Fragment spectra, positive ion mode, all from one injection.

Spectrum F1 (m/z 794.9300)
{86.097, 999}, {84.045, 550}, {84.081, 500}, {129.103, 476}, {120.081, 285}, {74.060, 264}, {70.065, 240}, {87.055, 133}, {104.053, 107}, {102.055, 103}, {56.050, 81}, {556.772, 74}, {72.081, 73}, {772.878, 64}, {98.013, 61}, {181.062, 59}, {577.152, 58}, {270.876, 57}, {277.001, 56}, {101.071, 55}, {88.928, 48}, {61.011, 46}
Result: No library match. Formula: undetermined. Retention 4.4 min.

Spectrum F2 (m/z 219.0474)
{141.001, 999} [C6H5O2S+ loss of C6H6], {219.048, 674} [C12H11O2S+ (precursor)], {53.039, 551} [C4H5+ loss of C8H6O2S], {95.049, 308} [C6H7O+ loss of C6H4OS], {105.045, 135}, {81.033, 42} [C5H5O+ loss of C7H6OS]
Result: Likely Diphenylsulfone, O=S(=O)(c1ccccc1)c1ccccc1 (C12H10O2S, [M+H]+). Retention 4.7 min.
Ranked candidates for C12H10O2S [M+H]+: Diphenylsulfone, O=S(=O)(c1ccccc1)c1ccccc1 89%; other 11%

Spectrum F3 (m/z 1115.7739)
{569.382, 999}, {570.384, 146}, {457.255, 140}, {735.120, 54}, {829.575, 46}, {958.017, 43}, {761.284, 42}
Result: Best ion formula, uncertain: C66H108NaO12+. Much of the strong signal is not assigned to this ion. Retention 10.2 min.

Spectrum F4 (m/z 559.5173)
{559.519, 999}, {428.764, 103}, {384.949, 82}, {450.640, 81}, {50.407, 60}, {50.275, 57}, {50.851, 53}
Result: Ion formula C34H68N2NaO2+; adduct and structure open. This ion alone may not settle the call. Retention 10.5 min.

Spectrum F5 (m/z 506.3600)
{86.097, 999} [C5H12N+], {506.359, 767} [C26H53NO6P+ (precursor)], {125.000, 314} [C2H6O4P+], {163.015, 166} [C5H8O4P+], {450.460, 96}, {434.063, 93}, {467.759, 82}, {248.880, 72}, {71.086, 68} [C5H11+], {78.079, 68}, {410.792, 68}, {196.904, 65}, {71.930, 62}, {276.314, 62}, {53.071, 48}
Result: Ion formula C26H53NO6P+; adduct and structure open. This scan alone may not settle the call. Retention 11.9 min.

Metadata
MS platform: Q Exactive
Sample: run type: blank
Project: ABX 3D Mouse Plates 22-28
Tags: 3DMouse
